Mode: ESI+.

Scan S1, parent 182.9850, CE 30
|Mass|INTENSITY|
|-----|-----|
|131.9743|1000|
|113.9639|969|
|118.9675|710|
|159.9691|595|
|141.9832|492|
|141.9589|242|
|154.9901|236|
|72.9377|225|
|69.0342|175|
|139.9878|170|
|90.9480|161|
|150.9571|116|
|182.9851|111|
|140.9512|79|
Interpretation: Likely inorganic or metal-containing ion. RT = 735 s

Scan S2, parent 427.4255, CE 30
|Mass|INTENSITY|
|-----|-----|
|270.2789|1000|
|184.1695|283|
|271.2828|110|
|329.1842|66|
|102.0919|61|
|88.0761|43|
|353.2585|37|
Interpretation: Ranked ion formulas (unconfirmed): C26H55N2O2+ 0.72. The first would be C26H54N2O2 as [M+H]+. Under C26H55N2O2+: fragments: 270.2789 C17H36NO+, 184.1695 C11H22NO+, 102.0919 C5H12NO+, 88.0761 C4H10NO+. RT = 735 s

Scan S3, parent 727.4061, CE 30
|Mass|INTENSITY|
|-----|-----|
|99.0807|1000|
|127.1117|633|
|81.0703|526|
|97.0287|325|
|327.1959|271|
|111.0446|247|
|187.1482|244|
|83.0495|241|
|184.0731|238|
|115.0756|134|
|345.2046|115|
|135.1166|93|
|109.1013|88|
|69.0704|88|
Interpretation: Fragments with one fitting formula: 135.1166 C10H15+, 127.1117 C8H15O+, 115.0756 C6H11O2+, 111.0446 C6H7O2+, 109.1013 C8H13+, 99.0807 C6H11O+, 97.0287 C5H5O2+, 83.0495 C5H7O+, 81.0703 C6H9+, 69.0704 C5H9+. RT = 735 s

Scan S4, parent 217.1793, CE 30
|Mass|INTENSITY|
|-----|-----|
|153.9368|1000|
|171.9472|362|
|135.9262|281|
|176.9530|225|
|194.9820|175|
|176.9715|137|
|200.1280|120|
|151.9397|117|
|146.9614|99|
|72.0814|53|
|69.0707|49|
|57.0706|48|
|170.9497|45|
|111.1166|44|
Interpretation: Tentative composition C12H25O3+. This scan alone may not settle the call. Much of the strong signal is not assigned to this ion. RT = 736 s

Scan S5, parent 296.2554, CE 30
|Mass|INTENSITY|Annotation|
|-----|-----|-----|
|256.2632|1000|C16H34NO+ (HNaO lost)|
|296.2558|543|C16H35NNaO2+ precursor|
Interpretation: [M+Na]+ of C16H35NO2; probably Lauryldiethanolamine, CCCCCCCCCCCCN(CCO)CCO or a near isomer. RT = 737 s.
Ranked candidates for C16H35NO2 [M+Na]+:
Lauryldiethanolamine, CCCCCCCCCCCCN(CCO)CCO: 0.80
something else: 0.20

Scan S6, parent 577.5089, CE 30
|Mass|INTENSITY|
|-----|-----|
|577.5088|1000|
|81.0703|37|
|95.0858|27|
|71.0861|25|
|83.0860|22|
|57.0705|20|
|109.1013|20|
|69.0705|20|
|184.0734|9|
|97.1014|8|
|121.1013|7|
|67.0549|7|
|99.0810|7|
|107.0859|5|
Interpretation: Fragments with one fitting formula: 121.1013 C9H13+, 109.1013 C8H13+, 107.0859 C8H11+, 99.0810 C6H11O+, 97.1014 C7H13+, 95.0858 C7H11+, 83.0860 C6H11+, 81.0703 C6H9+, 71.0861 C5H11+, 69.0705 C5H9+. RT = 737 s

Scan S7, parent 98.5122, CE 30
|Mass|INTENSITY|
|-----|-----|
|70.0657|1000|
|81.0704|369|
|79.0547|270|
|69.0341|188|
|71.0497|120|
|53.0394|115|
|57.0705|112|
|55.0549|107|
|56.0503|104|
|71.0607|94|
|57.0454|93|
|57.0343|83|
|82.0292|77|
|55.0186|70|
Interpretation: Not annotated. RT = 737 s

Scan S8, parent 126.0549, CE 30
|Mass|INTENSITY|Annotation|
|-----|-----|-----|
|126.0551|1000|C6H8NO2+ precursor|
|108.0446|663|C6H6NO+ (H2O lost)|
|84.0448|609|C4H6NO+ (C2H2O lost)|
|98.0604|304|C5H8NO+ (CO lost)|
|80.0499|279|C5H6N+ (CH2O2 lost)|
|86.0604|223||
|110.0238|181|C5H4NO2+ (CH4 lost)|
|82.0656|176|C5H8N+ (CO2 lost)|
|70.0657|107|C4H8N+ (C2O2 lost)|
|109.0287|96|C6H5O2+ (NH3 lost)|
|81.0339|94|C5H5O+ (CH3NO lost)|
|56.0502|91|C3H6N+ (C3H2O2 lost)|
|81.0451|87||
|109.0400|86||
Interpretation: Ion C6H8NO2+, likely [M+H]+ of C6H7NO2; structure open. RT = 737 s

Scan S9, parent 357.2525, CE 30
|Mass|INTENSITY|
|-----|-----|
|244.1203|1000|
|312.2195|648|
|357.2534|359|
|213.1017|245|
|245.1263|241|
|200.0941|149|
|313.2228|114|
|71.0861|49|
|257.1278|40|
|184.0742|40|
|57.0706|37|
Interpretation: Ranked ion formulas (unconfirmed): C22H33N2O2+ 0.30. RT = 738 s

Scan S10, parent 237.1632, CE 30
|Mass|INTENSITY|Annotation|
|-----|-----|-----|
|131.0855|1000|C10H11+|
|172.9774|317||
|190.9878|280||
|237.1650|207|C18H21+ precursor|
|107.0856|90|C8H11+|
|143.9749|73||
|149.9613|67||
|222.1402|65||
|91.0546|61|C7H7+|
|167.9722|61||
|167.9937|47||
|132.0890|47||
|195.9934|44||
|125.9644|26||
Interpretation: Tentative composition C18H21+. The call may need more than this one scan. RT = 738 s

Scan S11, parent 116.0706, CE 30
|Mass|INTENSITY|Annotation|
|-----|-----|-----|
|70.0657|1000|C4H8N+ pyrrolinium (proline/pyrrolidine immonium)|
|116.0708|331|C5H10NO2+ precursor|
|72.0450|62|C3H6NO+ (C2H4O lost)|
|74.0606|35||
|71.0690|24||
|74.0969|21||
Interpretation: Likely Proline, O=C(O)C1CCCN1 (C5H9NO2, [M+H]+). Class: Carboxylic acids and derivatives. RT = 738 s.
Ranked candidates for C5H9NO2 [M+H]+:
Proline, O=C(O)C1CCCN1: 0.79
something else: 0.21

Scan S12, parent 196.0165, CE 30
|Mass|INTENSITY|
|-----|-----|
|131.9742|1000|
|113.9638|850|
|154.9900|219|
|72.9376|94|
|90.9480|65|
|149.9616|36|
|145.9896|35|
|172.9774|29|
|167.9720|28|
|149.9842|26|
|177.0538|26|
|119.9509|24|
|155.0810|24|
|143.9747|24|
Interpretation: Likely inorganic or metal-containing ion. RT = 739 s

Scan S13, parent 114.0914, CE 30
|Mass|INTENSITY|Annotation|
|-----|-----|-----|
|114.0915|1000|C6H12NO+ precursor|
|71.0296|123||
|68.0501|115|C4H6N+ (C2H6O lost)|
|70.0294|113|C3H4NO+ (C3H8 lost)|
|91.0578|93||
|69.0705|76|C5H9+ (CH3NO lost)|
|80.0348|68||
|74.0606|65|C3H8NO+ (C3H4 lost)|
|86.0605|64|C4H8NO+ (C2H4 lost)|
|96.0084|60||
|70.0657|46|C4H8N+ (C2H4O lost)|
|79.0547|45|C6H7+ (H2O + NH3 lost)|
|96.0811|41|C6H10N+ (H2O lost)|
|74.0969|36||
Interpretation: Ion C6H12NO+, likely [M+H]+ of C6H11NO; structure open. The spectrum may be mixed. RT = 739 s.
Ranked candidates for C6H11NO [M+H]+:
Caprolactam, OC1=NCCCCC1: 0.22
2-hydroxyhexanenitrile, CCCCC(O)C#N: 0.04
something else: 0.74

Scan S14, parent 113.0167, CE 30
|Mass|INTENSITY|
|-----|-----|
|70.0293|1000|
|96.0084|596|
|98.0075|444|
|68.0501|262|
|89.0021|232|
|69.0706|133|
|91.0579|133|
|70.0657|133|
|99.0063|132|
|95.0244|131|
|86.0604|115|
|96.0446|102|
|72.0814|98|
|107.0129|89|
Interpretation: No confident match or formula. The spectrum may be mixed. RT = 739 s

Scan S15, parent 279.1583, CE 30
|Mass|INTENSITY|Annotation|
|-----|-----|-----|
|149.0232|1000|C8H5O3+|
|57.0706|263|C4H9+|
|150.0266|51||
|167.0337|25||
Interpretation: Tentatively Dibutyl phthalate, CCCCOC(=O)c1ccccc1C(=O)OCCCC or a related isomer (C16H22O4, [M+H]+). Class: Benzene and substituted derivatives. RT = 739 s.
Ranked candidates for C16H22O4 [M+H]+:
Dibutyl phthalate, CCCCOC(=O)c1ccccc1C(=O)OCCCC: 0.55
Diisobutyl phthalate, CC(C)COC(=O)c1ccccc1C(=O)OCC(C)C: 0.11
something else: 0.34

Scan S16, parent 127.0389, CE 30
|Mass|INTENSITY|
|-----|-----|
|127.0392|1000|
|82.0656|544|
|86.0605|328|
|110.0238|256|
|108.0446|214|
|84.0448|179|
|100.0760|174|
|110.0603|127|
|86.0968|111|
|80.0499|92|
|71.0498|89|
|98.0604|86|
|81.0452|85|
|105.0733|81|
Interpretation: Fragments with one fitting formula: 81.0452 C4H5N2+, 71.0498 C4H7O+. The spectrum may be mixed. RT = 739 s

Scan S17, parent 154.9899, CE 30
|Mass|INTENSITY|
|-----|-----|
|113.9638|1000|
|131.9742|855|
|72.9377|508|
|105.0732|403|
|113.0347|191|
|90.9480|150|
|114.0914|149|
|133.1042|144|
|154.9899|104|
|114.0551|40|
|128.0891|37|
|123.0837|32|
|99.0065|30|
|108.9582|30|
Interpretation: Likely inorganic or metal-containing ion. RT = 740 s

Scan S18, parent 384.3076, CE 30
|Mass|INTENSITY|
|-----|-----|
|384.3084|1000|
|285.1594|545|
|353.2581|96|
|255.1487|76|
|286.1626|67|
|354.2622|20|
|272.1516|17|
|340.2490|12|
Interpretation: Composition C20H43NNaO4+; not identified further. Another ion of the same compound would help confirm this. The spectrum may be mixed. RT = 740 s

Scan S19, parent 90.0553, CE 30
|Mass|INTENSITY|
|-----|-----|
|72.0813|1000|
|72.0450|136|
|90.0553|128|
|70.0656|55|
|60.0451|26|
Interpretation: Fragments with one fitting formula: 72.0450 C3H6NO+. The spectrum may be mixed. RT = 740 s

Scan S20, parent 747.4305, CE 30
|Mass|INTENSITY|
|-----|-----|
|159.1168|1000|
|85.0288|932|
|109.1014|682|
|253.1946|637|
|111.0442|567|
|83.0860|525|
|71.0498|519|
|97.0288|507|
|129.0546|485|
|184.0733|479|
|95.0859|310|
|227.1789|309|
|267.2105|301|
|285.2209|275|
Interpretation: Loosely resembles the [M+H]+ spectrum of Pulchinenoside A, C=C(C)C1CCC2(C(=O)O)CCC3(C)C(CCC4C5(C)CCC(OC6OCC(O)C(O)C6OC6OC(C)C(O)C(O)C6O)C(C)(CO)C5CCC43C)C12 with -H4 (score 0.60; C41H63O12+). Ranked ion formulas (unconfirmed): C41H63O12+ 0.73. The first would be C41H62O12 as [M+H]+. Under C41H63O12+: main product ions: 285.2209 C20H29O+, 267.2105 C20H27+, 253.1946 C19H25+, 227.1789 C17H23+, 159.1168 C12H15+, 129.0546 C6H9O3+, 111.0442 C6H7O2+, 109.1014 C8H13+, 97.0288 C5H5O2+, 95.0859 C7H11+, 85.0288 C4H5O2+, 83.0860 C6H11+, 71.0498 C4H7O+. RT = 741 s

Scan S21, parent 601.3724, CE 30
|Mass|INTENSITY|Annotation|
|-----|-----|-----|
|341.3045|1000|C21H41O3+|
|155.0102|279||
|342.3084|162||
|95.0859|122|C7H11+|
|159.1168|121|C12H15+|
|109.1013|120|C8H13+|
|83.0860|112|C6H11+|
|57.0706|105|C4H9+|
|71.0862|97|C5H11+|
|429.2635|96|C26H37O5+|
|81.0704|96|C6H9+|
|97.1015|74|C7H13+|
|85.1017|67|C6H13+|
|98.9843|60||
Interpretation: Tentative composition C35H53O8+. This scan alone may not settle the call. RT = 742 s

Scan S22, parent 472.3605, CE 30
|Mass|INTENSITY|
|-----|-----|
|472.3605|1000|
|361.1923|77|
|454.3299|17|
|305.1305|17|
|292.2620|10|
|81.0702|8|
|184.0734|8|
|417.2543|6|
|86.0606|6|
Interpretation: Tentative composition C24H51NNaO6+. Another ion of the same compound would help confirm this. RT = 742 s

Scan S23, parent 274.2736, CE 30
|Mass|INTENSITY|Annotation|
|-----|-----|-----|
|274.2737|1000|C16H36NO2+ precursor|
|212.2370|306|C14H30N+ (C2H6O2 lost)|
|106.0863|26|C4H12NO2+|
|213.2399|26||
|256.2629|24|C16H34NO+ (H2O lost)|
|88.0760|18|C4H10NO+|
Interpretation: Tentatively Lauryldiethanolamine, CCCCCCCCCCCCN(CCO)CCO or a related isomer (C16H35NO2, [M+H]+). Class: Organonitrogen compounds. RT = 742 s.
Ranked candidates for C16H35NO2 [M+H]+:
Lauryldiethanolamine, CCCCCCCCCCCCN(CCO)CCO: 0.69
something else: 0.31

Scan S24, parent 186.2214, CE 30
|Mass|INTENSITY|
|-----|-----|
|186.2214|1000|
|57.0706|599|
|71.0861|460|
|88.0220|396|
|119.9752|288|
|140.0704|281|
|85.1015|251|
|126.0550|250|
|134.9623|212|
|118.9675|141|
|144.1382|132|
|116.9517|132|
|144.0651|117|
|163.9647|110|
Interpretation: Composition C12H28N+; not identified further. RT = 743 s

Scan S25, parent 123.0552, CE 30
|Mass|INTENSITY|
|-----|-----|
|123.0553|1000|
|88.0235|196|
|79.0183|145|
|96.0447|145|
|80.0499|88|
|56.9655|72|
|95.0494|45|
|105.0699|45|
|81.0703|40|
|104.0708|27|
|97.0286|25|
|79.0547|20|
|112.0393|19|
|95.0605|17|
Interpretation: Composition C6H7N2O+; not identified further. RT = 743 s

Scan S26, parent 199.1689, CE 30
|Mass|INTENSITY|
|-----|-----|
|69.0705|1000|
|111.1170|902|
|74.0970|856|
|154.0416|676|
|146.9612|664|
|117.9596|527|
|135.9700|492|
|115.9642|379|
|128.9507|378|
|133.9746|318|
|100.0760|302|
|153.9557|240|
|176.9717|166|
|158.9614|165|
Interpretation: Composition C12H23O2+; not identified further. Much of the strong signal is not assigned to this ion. The spectrum may be mixed. RT = 743 s

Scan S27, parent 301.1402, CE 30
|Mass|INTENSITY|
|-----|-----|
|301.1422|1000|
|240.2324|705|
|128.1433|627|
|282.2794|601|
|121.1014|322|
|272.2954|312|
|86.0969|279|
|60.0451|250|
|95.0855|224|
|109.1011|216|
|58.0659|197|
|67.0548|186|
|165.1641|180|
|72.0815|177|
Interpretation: Fragments with one fitting formula: 165.1641 C12H21+, 128.1433 C8H18N+, 121.1014 C9H13+, 109.1011 C8H13+, 95.0855 C7H11+, 86.0969 C5H12N+, 67.0548 C5H7+. Possible markers: 86.0969 (leucine or isoleucine immonium). RT = 744 s

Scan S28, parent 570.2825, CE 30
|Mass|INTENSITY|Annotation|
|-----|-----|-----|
|184.0732|1000|C5H15NO4P+|
|104.1073|730|C5H14NO+|
|385.2732|394|C25H37O3+|
|93.0702|290|C7H9+|
|67.0549|264|C5H7+|
|91.0546|224|C7H7+|
|79.0547|221|C6H7+|
|95.0858|214|C7H11+|
|119.0856|193|C9H11+|
|107.0858|191|C8H11+|
|81.0703|175|C6H9+|
|133.1012|161|C10H13+|
|86.0970|134|C5H12N+|
|105.0704|133|C8H9+|
Interpretation: A weak lead: LPS 22:6, C28H44NO9P, [M+H]+. This scan alone may not settle the call. RT = 744 s

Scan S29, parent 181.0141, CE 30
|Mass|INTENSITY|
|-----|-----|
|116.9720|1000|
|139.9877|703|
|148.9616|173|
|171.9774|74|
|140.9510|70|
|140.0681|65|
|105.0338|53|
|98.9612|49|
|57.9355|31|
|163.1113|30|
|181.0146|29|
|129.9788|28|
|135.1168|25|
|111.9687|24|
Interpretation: Likely inorganic or metal-containing ion. RT = 744 s

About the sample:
Sample origin: Mus musculus
Mass spectrometer: Thermo Q Exactive Orbitrap
Material: kidney
Method: positive mode
Time: day 21 after surgery
Strain: C57BL/6
Treatment: sham surgery
Title: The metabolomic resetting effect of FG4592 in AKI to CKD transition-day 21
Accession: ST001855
